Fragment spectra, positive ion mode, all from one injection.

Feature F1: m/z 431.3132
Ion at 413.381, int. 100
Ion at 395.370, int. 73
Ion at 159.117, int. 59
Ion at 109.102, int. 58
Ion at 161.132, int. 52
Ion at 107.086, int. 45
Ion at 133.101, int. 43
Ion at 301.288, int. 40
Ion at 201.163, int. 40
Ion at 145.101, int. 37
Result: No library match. Formula: undetermined. Fragments with one fitting formula: 161.132 C12H17+, 159.117 C12H15+, 145.101 C11H13+, 133.101 C10H13+, 109.102 C8H13+, 107.086 C8H11+. Eluted at 6.3 min.

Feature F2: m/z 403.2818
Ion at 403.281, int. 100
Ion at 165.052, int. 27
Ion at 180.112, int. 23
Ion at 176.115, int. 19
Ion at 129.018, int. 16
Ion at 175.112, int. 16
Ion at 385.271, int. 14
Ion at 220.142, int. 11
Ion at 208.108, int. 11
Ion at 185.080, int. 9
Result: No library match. Formula: undetermined. Fragments with one fitting formula: 129.018 C5H5O4+. Eluted at 6.3 min.

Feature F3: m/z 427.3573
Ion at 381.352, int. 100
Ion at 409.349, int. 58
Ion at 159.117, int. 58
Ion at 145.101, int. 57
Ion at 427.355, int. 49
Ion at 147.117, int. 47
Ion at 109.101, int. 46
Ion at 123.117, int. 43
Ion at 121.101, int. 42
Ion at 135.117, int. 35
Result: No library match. Formula: undetermined. Fragments with one fitting formula: 159.117 C12H15+, 147.117 C11H15+, 145.101 C11H13+, 135.117 C10H15+, 123.117 C9H15+, 109.101 C8H13+. Eluted at 6.3 min.

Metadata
Listed for the study as a whole: Homo sapiens, Felis catus
Instrument: qExactive
Study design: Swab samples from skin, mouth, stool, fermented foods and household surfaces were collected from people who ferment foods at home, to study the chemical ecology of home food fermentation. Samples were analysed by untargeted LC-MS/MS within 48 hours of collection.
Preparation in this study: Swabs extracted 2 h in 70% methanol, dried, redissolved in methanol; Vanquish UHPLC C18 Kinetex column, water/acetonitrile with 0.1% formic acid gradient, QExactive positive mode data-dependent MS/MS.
Extract: 70% methanol swab extract
Method: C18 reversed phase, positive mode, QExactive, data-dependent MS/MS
Dataset: Fermentation Festival Samples GNPS
Accession: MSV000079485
